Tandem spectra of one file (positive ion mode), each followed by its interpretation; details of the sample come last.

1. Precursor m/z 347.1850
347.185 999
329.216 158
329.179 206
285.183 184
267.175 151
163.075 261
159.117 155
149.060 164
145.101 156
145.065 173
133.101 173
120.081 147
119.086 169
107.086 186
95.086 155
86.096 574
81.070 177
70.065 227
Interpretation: Fragments with one fitting formula: 159.117 C12H15+, 145.101 C11H13+, 133.101 C10H13+, 120.081 C8H10N+, 119.086 C9H11+, 107.086 C8H11+, 95.086 C7H11+, 86.096 C5H12N+, 81.070 C6H9+, 70.065 C4H8N+. Often a marker: 120.081 (phenylalanine immonium), 86.096 (leucine or isoleucine immonium), 70.065 (proline immonium); isomers are possible. No formula scored well. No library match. Retention 157 s.

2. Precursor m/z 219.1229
192.051 357
187.101 63
175.077 92
174.123 146
173.118 999 C9H17O3+ (CH2O2 lost)
161.062 108
159.119 117
155.107 313 C9H15O2+ (CH2O2 + H2O lost)
147.118 90
147.046 119
119.086 194 C9H11+ (CH8O5 lost)
110.106 117
109.101 756 C8H13+ (C2H6O5 lost)
95.086 120 C7H11+ (C3H8O5 lost)
93.071 149 C7H9+ (C3H10O5 lost)
81.071 136 C6H9+ (C4H10O5 lost)
69.071 93 C5H9+ (C5H10O5 lost)
67.055 350 C5H7+ (C5H12O5 lost)
Interpretation: [M+H]+ of C10H18O5; best candidate, uncertain: 2-Hydroxydecanedioic acid, O=C(O)CCCCCCCC(O)C(=O)O. Retention 157 s.
Chance of each structure for C10H18O5 [M+H]+: 2-Hydroxydecanedioic acid, O=C(O)CCCCCCCC(O)C(=O)O 0.54; none of these 0.46

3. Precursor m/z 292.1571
292.157 255 C13H26NO4S+ precursor
167.143 122 C11H19O+ (C2H7NO3S lost)
149.133 158 C11H17+ (C2H9NO4S lost)
126.022 999 C2H8NO3S+ (C11H18O lost)
121.101 64 C9H13+ (C4H13NO4S lost)
111.080 62 C7H11O+ (C6H15NO3S lost)
109.101 45 C8H13+ (C5H13NO4S lost)
107.086 83 C8H11+ (C5H15NO4S lost)
95.086 48 C7H11+ (C6H15NO4S lost)
93.070 95 C7H9+ (C6H17NO4S lost)
86.096 46 C5H12N+
83.086 123 C6H11+
81.070 62 C6H9+
69.070 81 C5H9+
Interpretation: Tentatively the lipid FA 11:1 amide of taurine (C13H25NO4S, [M+H]+). Retention 154 s.

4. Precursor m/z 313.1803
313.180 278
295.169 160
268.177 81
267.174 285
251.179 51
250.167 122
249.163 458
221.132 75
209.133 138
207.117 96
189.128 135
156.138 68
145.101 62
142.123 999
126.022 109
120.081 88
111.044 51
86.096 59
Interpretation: Ion formula probably C20H25O3+. Retention 153 s.

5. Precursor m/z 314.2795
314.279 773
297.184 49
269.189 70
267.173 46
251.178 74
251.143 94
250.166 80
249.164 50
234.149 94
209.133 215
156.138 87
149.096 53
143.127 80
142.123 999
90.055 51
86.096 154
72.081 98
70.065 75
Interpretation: Fragments with one fitting formula: 90.055 C3H8NO2+, 86.096 C5H12N+, 72.081 C4H10N+, 70.065 C4H8N+. Often a marker: 86.096 (leucine or isoleucine immonium); isomers are possible. Tentative formulas, best first: C17H36N3O2+, score 0.08. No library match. Retention 154 s.

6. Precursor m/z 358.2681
287.200 43
269.190 57
245.186 45 C12H25N2O3+ (C6H11NO lost)
227.175 154 C12H23N2O2+ (C6H13NO2 lost)
200.184 57
199.181 415 C11H23N2O+ (C7H13NO3 lost)
87.100 57
86.096 999 C5H12N+
70.065 40 C4H8N+
Interpretation: C18H36N3O4+; most likely C18H35N3O4 as [M+H]+. No structure assigned. Retention 157 s.
Chance of each structure for C18H35N3O4 [M+H]+: Leu-leu-leu, CC(C)CC(N)C(=O)NC(CC(C)C)C(=O)NC(CC(C)C)C(=O)O 0.15; Ile-Ile-Ile, CCC(C)C(N)C(=O)NC(C(=O)NC(C(=O)O)C(C)CC)C(C)CC 0.04; none of these 0.81

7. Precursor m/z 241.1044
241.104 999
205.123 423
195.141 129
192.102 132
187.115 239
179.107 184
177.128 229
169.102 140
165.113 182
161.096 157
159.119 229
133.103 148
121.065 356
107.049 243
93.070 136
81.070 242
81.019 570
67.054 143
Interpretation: Fragments with one fitting formula: 169.102 C13H13+, 81.070 C6H9+, 67.054 C5H7+. No formula scored well. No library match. Retention 156 s.

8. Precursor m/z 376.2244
323.196 194 C17H27N2O4+ (C3H3N lost)
257.103 228 C15H15NO3+•
245.130 101
244.095 80
233.166 125 C14H21N2O+ (C6H9NO3 lost)
229.155 178 C11H21N2O3+ (C9H9NO lost)
217.137 370
213.160 183 C11H21N2O2+ (C9H9NO2 lost)
200.128 69 C10H18NO3+ (C10H12N2O lost)
185.165 530 C10H21N2O+ (C10H9NO3 lost)
183.149 128 C10H19N2O+ (C10H11NO3 lost)
172.115 122
164.107 85 C10H14NO+
120.081 388 C8H10N+
104.053 111
86.096 999 C5H12N+
72.081 289 C4H10N+
70.065 453 C4H8N+
Interpretation: C20H30N3O4+; most likely C20H29N3O4 as [M+H]+. No structure assigned. Retention 157 s.

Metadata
Organism: Mus musculus
MS platform: Q-Exactive
Preparation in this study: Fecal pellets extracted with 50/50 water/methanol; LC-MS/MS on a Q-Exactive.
Medium: high-fat diet
Material: feces
Treatment: room air control
Extract: 50/50 water/methanol
Time: collection 2
Cage: 12
Dose: 4 weeks
Setting: On counter
Latitude and longitude as deposited: 32.84 N, 117.26 W
Genotype: LDLR knockout
Title: Mouse Fecal Metabolites
Repository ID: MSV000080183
